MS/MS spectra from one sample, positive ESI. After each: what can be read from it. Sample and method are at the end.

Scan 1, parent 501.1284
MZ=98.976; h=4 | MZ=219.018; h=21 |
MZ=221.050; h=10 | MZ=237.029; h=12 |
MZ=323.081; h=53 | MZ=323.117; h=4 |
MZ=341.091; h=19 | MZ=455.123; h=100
Losses from the precursor: CH2O2 to 455.123. Candidate ion formulas, none certain: C18H31O12P2+, score 0.19. RT 2.1 min.

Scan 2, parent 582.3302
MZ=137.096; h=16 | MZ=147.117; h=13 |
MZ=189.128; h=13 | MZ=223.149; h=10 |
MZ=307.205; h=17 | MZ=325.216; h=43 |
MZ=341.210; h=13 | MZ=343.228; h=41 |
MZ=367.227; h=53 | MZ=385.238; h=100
[M+NH4]+ of C30H44O10; a weak lead is CC(=O)C1C(O)CC2(C)C3CC=C4C(CC(OC5OC(CO)C(O)C(O)C5O)C(=O)C4(C)C)C3(C)C(=O)CC12C or something close to it. RT 3.0 min.
Peak formulas, by exact mass: 137.096 = C9H13O+ | 147.117 = C11H15+ | 189.128 = C13H17O+ | 223.149 = C17H19+ | 307.205 = C22H27O+ | 325.216 = C22H29O2+ | 341.210 = C22H29O3+ | 343.228 = C22H31O3+ | 385.238 = C24H33O4+
Candidates for C30H44O10 [M+NH4]+, with the chance of each: CC(=O)C1C(O)CC2(C)C3CC=C4C(CC(OC5OC(CO)C(O)C(O)C5O)C(=O)C4(C)C)C3(C)C(=O)CC12C: 0.39 | not listed: 0.61

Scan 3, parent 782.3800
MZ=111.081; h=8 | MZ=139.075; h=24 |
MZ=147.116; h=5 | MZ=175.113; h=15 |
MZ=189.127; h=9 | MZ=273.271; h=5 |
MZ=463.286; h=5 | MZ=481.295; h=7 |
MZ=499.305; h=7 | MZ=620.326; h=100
Ion C39H60NO13S+, likely [M+H]+ of C39H59NO13S; structure open. Likely class: Steroids and steroid derivatives. A better scan would help confirm this. RT 2.9 min.
Peak formulas, by exact mass: 111.081 = C7H11O+ | 139.075 = C8H11O2+ | 147.116 = C11H15+ | 175.113 = C12H15O+ | 189.127 = C13H17O+ | 481.295 = C30H41O5+ | 499.305 = C30H43O6+ | 620.326 = C33H50NO8S+

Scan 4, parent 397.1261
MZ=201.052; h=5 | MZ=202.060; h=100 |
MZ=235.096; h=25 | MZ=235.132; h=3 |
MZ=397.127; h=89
Ion C20H22NaO7+, likely [M+Na]+ of C20H22O7; structure open. RT 2.9 min.
Peak formulas, by exact mass: 201.052 = C10H10NaO3+ | 202.060 = C10H11NaO3+• | 235.096 = C13H15O4+ | 397.127 = C20H22NaO7+ (precursor)
Candidates for C20H22O7 [M+Na]+, with the chance of each: COc1cc(C(=O)C(CO)Oc2ccc(C=CCO)cc2OC)ccc1O (in silico): 0.14 | not listed: 0.86

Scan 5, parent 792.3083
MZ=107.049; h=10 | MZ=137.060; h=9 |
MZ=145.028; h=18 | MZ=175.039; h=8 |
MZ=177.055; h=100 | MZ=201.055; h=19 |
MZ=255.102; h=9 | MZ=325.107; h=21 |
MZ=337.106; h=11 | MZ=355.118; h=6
Tentative composition C38H50NO17+. This ion alone may not settle the call. RT 2.9 min.
Peak formulas, by exact mass: 107.049 = C7H7O+ | 137.060 = C8H9O2+ | 145.028 = C9H5O2+ | 175.039 = C10H7O3+ | 177.055 = C10H9O3+ | 201.055 = C12H9O3+ | 255.102 = C16H15O3+ | 325.107 = C19H17O5+ | 337.106 = C20H17O5+ | 355.118 = C20H19O6+

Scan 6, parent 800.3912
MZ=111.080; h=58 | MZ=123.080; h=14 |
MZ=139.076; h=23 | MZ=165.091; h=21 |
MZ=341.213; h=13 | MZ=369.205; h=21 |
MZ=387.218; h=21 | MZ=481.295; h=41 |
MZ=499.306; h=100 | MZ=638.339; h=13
Ion C39H62NO14S+, likely [M+H]+ of C39H61NO14S; structure open. RT 2.7 min.
Peak formulas, by exact mass: 111.080 = C7H11O+ | 123.080 = C8H11O+ | 139.076 = C8H11O2+ | 165.091 = C10H13O2+ | 341.213 = C22H29O3+ | 369.205 = C23H29O4+ | 387.218 = C23H31O5+ | 481.295 = C30H41O5+ | 499.306 = C30H43O6+
Candidates for C39H61NO14S [M+H]+, with the chance of each: CC1(C)C(=O)C(OC2OC(CO)C(O)C(O)C2O)CC2C1=CCC1C2(C)C(=O)CC2(C)C(C(C)(O)C(=O)CC(SCC(N)C(=O)O)C(C)(C)O)C(O)CC12C (in silico): 0.14 | not listed: 0.86

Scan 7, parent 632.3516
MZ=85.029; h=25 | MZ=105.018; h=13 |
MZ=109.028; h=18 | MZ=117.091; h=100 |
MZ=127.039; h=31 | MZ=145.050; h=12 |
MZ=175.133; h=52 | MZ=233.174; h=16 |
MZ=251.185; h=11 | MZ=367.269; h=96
Candidate ion formulas, none certain: C27H54NO15+, score 0.54. Top candidate: [M+NH4]+ of C27H50O15. If C27H54NO15+: fragment formulas: 367.269 C18H39O7+, 251.185 C12H27O5+, 233.174 C12H25O4+, 175.133 C9H19O3+, 145.050 C6H9O4+, 127.039 C6H7O3+, 117.091 C6H13O2+, 109.028 C6H5O2+, 105.018 C3H5O4+, 85.029 C4H5O2+. RT 3.0 min.

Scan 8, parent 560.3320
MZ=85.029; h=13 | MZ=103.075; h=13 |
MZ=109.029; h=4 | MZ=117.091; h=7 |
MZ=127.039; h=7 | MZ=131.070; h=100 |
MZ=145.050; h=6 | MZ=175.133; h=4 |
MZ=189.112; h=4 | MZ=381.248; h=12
Tentative composition C24H50NO13+. RT 2.8 min.
Peak formulas, by exact mass: 85.029 = C4H5O2+ | 103.075 = C5H11O2+ | 109.029 = C6H5O2+ | 117.091 = C6H13O2+ | 127.039 = C6H7O3+ | 131.070 = C6H11O3+ | 145.050 = C6H9O4+ | 175.133 = C9H19O3+ | 189.112 = C9H17O4+ | 381.248 = C18H37O8+

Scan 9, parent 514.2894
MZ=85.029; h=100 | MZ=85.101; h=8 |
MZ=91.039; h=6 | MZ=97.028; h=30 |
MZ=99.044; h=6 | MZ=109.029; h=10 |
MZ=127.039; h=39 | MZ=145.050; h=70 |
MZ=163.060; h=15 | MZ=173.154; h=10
Fragments with one fitting formula: 127.039 C6H7O3+, 109.029 C6H5O2+, 99.044 C5H7O2+, 97.028 C5H5O2+, 91.039 C3H7O3+, 85.101 C6H13+, 85.029 C4H5O2+. Candidate ion formulas, none certain: C26H41N3NaO6+, score 0.19; C24H46NNaO7P+, score 0.08. RT 3.1 min.

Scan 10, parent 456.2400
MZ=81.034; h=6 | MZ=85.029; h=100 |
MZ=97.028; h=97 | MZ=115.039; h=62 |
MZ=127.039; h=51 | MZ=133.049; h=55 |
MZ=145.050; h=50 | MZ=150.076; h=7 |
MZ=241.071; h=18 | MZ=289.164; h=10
Fragments with one fitting formula: 115.039 C5H7O3+, 97.028 C5H5O2+, 85.029 C4H5O2+, 81.034 C5H5O+. Candidate ion formulas, none certain: C26H34NO6+, score 0.37. RT 2.9 min.

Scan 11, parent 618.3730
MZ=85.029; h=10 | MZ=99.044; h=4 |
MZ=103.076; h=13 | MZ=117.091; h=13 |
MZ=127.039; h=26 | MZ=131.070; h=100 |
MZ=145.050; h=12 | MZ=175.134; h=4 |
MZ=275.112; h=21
Fragments with one fitting formula: 131.070 C6H11O3+, 103.076 C5H11O2+, 85.029 C4H5O2+. Candidate ion formulas, none certain: C27H56NO14+, score 0.16; C31H53N3NaO8+, score 0.10. RT 3.0 min.

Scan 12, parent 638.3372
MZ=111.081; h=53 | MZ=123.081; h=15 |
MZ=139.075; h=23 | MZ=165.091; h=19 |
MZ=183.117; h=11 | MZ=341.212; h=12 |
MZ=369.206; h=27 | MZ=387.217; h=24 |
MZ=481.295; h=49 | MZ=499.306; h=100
Tentative composition C33H52NO9S+. RT 3.0 min.
Peak formulas, by exact mass: 111.081 = C7H11O+ | 123.081 = C8H11O+ | 139.075 = C8H11O2+ | 165.091 = C10H13O2+ | 183.117 = C14H15+ | 341.212 = C22H29O3+ | 369.206 = C23H29O4+ | 387.217 = C23H31O5+ | 481.295 = C30H41O5+ | 499.306 = C30H43O6+

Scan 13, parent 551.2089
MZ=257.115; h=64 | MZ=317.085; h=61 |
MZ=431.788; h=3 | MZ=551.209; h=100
Tentative composition C25H36NaO12+. A better scan would help confirm this. RT 3.0 min.
Peak formulas, by exact mass: 257.115 = C14H18NaO3+ | 317.085 = C11H18NaO9+ | 551.209 = C25H36NaO12+ (precursor)

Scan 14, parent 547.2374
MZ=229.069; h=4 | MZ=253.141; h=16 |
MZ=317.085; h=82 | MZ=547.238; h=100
Tentative composition C23H40NaO13+. RT 3.3 min.
Peak formulas, by exact mass: 229.069 = C8H14NaO6+ | 253.141 = C12H22NaO4+ | 317.085 = C11H18NaO9+ | 547.238 = C23H40NaO13+ (precursor)

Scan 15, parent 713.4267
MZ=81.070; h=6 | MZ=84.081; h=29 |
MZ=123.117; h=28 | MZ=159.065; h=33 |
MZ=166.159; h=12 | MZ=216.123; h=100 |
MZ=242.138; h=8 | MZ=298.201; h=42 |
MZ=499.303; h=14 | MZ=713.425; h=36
Tentative composition C36H61N2O12+. RT 2.7 min.
Peak formulas, by exact mass: 81.070 = C6H9+ | 84.081 = C5H10N+ | 123.117 = C9H15+ | 159.065 = C7H11O4+ | 166.159 = C11H20N+ | 216.123 = C10H18NO4+ | 242.138 = C12H20NO4+ | 298.201 = C16H28NO4+ | 499.303 = C25H43N2O8+ | 713.425 = C36H61N2O12+ (precursor)

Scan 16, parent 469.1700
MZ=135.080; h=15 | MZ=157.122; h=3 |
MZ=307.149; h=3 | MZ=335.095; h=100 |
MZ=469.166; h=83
Candidate ion formulas, none certain: C27H25N4O2S+, score 0.09. RT 2.2 min.

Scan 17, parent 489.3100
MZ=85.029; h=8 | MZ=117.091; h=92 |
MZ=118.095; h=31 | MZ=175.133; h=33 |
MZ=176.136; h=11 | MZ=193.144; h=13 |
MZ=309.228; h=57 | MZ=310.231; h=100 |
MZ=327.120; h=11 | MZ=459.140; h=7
Ion C21H46NO11+, likely [M+NH4]+ of C21H42O11; structure open. What was isolated is the M+1 isotope of that ion. RT 2.5 min.

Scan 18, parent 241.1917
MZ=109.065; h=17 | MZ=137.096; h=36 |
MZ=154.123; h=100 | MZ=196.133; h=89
Ion C13H25N2O2+, likely [M+H]+ of C13H24N2O2; structure open. RT 2.4 min.
Peak formulas, by exact mass: 109.065 = C7H9O+ | 137.096 = C9H13O+ | 154.123 = C9H16NO+ (C4H9NO lost) | 196.133 = C11H18NO2+ (C2H7N lost)

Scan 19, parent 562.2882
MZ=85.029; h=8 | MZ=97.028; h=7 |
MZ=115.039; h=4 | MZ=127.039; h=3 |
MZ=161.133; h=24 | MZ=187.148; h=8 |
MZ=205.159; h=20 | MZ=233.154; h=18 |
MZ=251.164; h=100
Ion C26H44NO12+, likely [M+NH4]+ of C26H40O12; structure open. RT 3.3 min.
Peak formulas, by exact mass: 85.029 = C4H5O2+ | 97.028 = C5H5O2+ | 161.133 = C12H17+ | 187.148 = C14H19+ | 205.159 = C14H21O+ | 233.154 = C15H21O2+ | 251.164 = C15H23O3+

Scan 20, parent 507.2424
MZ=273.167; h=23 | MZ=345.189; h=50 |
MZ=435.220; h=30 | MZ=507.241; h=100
Ion C21H40NaO12+, likely [M+Na]+ of C21H40O12; structure open. This ion alone may not settle the call. RT 2.5 min.
Peak formulas, by exact mass: 273.167 = C12H26NaO5+ | 345.189 = C15H30NaO7+ | 435.220 = C18H36NaO10+ (C3H4O2 lost) | 507.241 = C21H40NaO12+ (precursor)

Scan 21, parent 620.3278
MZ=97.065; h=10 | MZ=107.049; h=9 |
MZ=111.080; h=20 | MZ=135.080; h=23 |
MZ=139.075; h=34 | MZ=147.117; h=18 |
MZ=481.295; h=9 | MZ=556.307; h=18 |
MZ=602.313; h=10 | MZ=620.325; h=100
Fragments with one fitting formula: 147.117 C11H15+, 97.065 C6H9O+. RT 3.2 min.

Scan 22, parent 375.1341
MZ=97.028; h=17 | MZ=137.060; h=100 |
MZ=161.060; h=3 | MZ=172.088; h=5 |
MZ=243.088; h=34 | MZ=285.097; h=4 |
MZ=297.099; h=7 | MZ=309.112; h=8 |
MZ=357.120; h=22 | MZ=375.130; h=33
Candidate ion formulas, none certain: C14H23N4O6S+, score 0.12. RT 2.1 min.

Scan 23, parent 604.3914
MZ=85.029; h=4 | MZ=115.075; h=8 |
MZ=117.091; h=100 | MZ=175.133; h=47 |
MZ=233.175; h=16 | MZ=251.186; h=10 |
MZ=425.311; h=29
Ion C27H58NO13+, likely [M+NH4]+ of C27H54O13; structure open. RT 3.0 min.
Peak formulas, by exact mass: 115.075 = C6H11O2+ | 117.091 = C6H13O2+ | 175.133 = C9H19O3+ | 233.175 = C12H25O4+ | 251.186 = C12H27O5+ | 425.311 = C21H45O8+
Candidates for C27H54O13 [M+NH4]+, with the chance of each: CC(O)COC(C)COC(C)COC(C)COC(C)COC(C)COC(C)COC1OC(CO)C(O)C(O)C1O (in silico): 0.14 | CC(CO)OCC(C)OCC(C)OCC(C)OCC(C)OCC(C)OCC(C)OC1OC(CO)C(O)C(O)C1O (in silico): 0.04 | not listed: 0.82

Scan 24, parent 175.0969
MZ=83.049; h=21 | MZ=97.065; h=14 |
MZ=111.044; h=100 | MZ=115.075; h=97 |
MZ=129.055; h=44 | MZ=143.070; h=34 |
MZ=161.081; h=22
[M+H]+ of C8H14O4, probably Dimethyl adipate, COC(=O)CCCCC(=O)OC. Likely class: Fatty Acyls. RT 2.9 min.
Peak formulas, by exact mass: 83.049 = C5H7O+ (C3H8O3 lost) | 97.065 = C6H9O+ (C2H6O3 lost) | 111.044 = C6H7O2+ (C2H8O2 lost) | 115.075 = C6H11O2+ from *CCCCC(=O)OC | 129.055 = C6H9O3+ (C2H6O lost) | 143.070 = C7H11O3+ (CH4O lost) | 161.081 = C7H13O4+ (CH2 lost)
Candidates for C8H14O4 [M+H]+, with the chance of each: Dimethyl adipate, COC(=O)CCCCC(=O)OC: 0.75 | not listed: 0.25

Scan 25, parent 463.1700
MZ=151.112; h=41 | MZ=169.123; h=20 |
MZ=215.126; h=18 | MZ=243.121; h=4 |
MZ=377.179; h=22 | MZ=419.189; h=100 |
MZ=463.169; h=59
Fragments with one fitting formula: 169.123 C10H17O2+, 151.112 C10H15O+. Candidate ion formulas, none certain: C18H33NaO10P+, score 0.08. RT 2.0 min.

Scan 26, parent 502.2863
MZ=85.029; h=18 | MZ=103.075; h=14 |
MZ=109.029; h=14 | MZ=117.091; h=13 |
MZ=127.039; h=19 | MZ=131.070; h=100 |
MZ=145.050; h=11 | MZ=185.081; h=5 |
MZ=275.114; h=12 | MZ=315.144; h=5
Ion C21H44NO12+, likely [M+NH4]+ of C21H40O12; structure open. RT 2.5 min.
Peak formulas, by exact mass: 85.029 = C4H5O2+ | 103.075 = C5H11O2+ | 109.029 = C6H5O2+ | 117.091 = C6H13O2+ | 127.039 = C6H7O3+ | 131.070 = C6H11O3+ | 145.050 = C6H9O4+ | 185.081 = C9H13O4+ | 275.114 = C12H19O7+

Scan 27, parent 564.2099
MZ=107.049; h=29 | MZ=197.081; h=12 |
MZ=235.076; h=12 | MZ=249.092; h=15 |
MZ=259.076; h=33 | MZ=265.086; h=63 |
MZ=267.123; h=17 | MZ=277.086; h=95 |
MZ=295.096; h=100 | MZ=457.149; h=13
Tentative composition C27H34NO12+. RT 3.1 min.
Peak formulas, by exact mass: 107.049 = C7H7O+ | 197.081 = C10H13O4+ | 235.076 = C16H11O2+ | 249.092 = C17H13O2+ | 259.076 = C18H11O2+ | 265.086 = C17H13O3+ | 267.123 = C14H19O5+ | 277.086 = C18H13O3+ | 295.096 = C18H15O4+ | 457.149 = C24H25O9+

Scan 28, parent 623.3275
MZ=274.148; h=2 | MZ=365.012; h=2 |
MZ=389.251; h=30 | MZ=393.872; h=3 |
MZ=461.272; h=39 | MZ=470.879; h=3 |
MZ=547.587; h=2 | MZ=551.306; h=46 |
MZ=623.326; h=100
Candidate ion formulas, none certain: C33H53O7P2+, score 0.46. RT 3.1 min.

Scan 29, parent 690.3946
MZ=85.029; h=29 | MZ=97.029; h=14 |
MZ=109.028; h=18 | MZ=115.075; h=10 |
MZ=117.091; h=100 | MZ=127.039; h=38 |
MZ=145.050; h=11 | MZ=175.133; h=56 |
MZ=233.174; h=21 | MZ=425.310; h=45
Fragments with one fitting formula: 127.039 C6H7O3+, 117.091 C6H13O2+, 109.028 C6H5O2+, 97.029 C5H5O2+, 85.029 C4H5O2+. RT 3.2 min.

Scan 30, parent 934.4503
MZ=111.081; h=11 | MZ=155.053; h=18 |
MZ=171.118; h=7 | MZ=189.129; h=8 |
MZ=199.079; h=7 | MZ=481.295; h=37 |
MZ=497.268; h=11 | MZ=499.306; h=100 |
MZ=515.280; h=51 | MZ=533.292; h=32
Fragments with one fitting formula: 111.081 C7H11O+. RT 3.2 min.

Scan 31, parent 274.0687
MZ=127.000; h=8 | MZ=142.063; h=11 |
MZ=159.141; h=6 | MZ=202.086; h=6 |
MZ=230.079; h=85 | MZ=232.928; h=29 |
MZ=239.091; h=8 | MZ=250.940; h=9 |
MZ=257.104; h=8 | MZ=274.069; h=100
[M+Na]+ of C12H13NO5; best candidate, uncertain: n-carboxyacetyl-d-phenylalanine, O=C(O)CC(=O)NC(Cc1ccccc1)C(=O)O. RT 2.2 min.
Peak formulas, by exact mass: 127.000 = C3H4NaO4+ | 142.063 = C8H9NNa+ | 230.079 = C11H13NNaO3+ (CO2 lost) | 274.069 = C12H13NNaO5+ (precursor)
Candidates for C12H13NO5 [M+Na]+, with the chance of each: n-carboxyacetyl-d-phenylalanine, O=C(O)CC(=O)NC(Cc1ccccc1)C(=O)O: 0.66 | not listed: 0.34

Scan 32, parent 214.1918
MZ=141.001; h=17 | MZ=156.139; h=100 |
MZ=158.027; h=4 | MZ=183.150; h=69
Tentative composition C11H24N3O+. RT 2.9 min.
Peak formulas, by exact mass: 156.139 = C9H18NO+ (C2H6N2 lost) | 183.150 = C10H19N2O+ (CH5N lost)

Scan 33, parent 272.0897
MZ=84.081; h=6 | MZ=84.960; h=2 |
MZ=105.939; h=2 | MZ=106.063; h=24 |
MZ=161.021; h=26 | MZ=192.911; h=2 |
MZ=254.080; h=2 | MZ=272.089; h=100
Ion C13H15NNaO4+, likely [M+Na]+ of C13H15NO4; structure open. RT 2.5 min.
Peak formulas, by exact mass: 84.081 = C5H10N+ | 106.063 = C5H9NNa+ | 161.021 = C7H6NaO3+ | 254.080 = C13H13NNaO3+ (H2O lost) | 272.089 = C13H15NNaO4+ (precursor)
Candidates for C13H15NO4 [M+Na]+, with the chance of each: 1-(3-hydroxybenzoyl)piperidine-2-carboxylic acid, O=C(O)C1CCCCN1C(=O)c1cccc(O)c1: 0.17 | not listed: 0.83

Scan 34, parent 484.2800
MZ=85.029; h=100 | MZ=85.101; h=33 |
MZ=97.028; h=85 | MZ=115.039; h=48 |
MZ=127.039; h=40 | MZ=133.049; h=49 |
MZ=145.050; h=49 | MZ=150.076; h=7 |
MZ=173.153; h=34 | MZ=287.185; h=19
Fragments with one fitting formula: 127.039 C6H7O3+, 115.039 C5H7O3+, 97.028 C5H5O2+, 85.101 C6H13+, 85.029 C4H5O2+. RT 3.3 min.

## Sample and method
Source: Cucumis melo
Mass spectrometer: Q Exactive
Study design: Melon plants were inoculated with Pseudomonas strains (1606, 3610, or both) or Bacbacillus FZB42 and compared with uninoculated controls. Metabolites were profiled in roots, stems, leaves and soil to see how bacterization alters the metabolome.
Material: root
Treatment: Pseudomonas 3610
Data set: bacterized plants
